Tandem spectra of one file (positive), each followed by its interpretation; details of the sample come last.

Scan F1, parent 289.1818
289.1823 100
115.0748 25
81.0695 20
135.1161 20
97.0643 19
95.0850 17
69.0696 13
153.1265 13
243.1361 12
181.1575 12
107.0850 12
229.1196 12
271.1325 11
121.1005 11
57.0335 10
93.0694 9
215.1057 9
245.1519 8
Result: Fragments with one fitting formula: 153.1265 C10H17O+, 115.0748 C6H11O2+, 97.0643 C6H9O+, 95.0850 C7H11+, 81.0695 C6H9+, 69.0696 C5H9+, 57.0335 C3H5O+. Candidate ion formulas, none certain: C15H29O3S+ 0.24. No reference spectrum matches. Elutes at 320 s.

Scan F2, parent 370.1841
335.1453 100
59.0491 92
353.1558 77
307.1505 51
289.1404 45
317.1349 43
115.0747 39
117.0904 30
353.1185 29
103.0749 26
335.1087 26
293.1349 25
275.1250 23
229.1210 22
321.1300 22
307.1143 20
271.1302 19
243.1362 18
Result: Best ion formula, uncertain: C18H28NO7+. Another ion of the same compound would help confirm this. Elutes at 323 s.

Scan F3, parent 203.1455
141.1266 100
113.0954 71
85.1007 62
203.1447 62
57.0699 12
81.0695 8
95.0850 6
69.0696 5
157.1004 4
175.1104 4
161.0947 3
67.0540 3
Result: Ion C11H23OS+, likely [M]+ of C11H23OS; structure open. Elutes at 324 s.
Ranked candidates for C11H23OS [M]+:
CCCCCCC(=O)CC[S+](C)C (in silico), p=20%
something else, p=80%
Peak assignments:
57.0699 C4H9+ loss of C7H14OS
69.0696 C5H9+ loss of C6H14OS
81.0695 C6H9+ loss of C5H14OS
85.1007 C6H13+ loss of C5H10OS
95.0850 C7H11+ loss of C4H12OS
113.0954 C7H13O+ loss of C4H10S
141.1266 C9H17O+ loss of C2H6S
203.1447 C11H23OS+ (precursor)

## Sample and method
Source given for the study: environmental samples
Extract: PPL solid-phase extraction
Method: laboratory 30
Material: algae extract 45% in marine DOM
Dataset: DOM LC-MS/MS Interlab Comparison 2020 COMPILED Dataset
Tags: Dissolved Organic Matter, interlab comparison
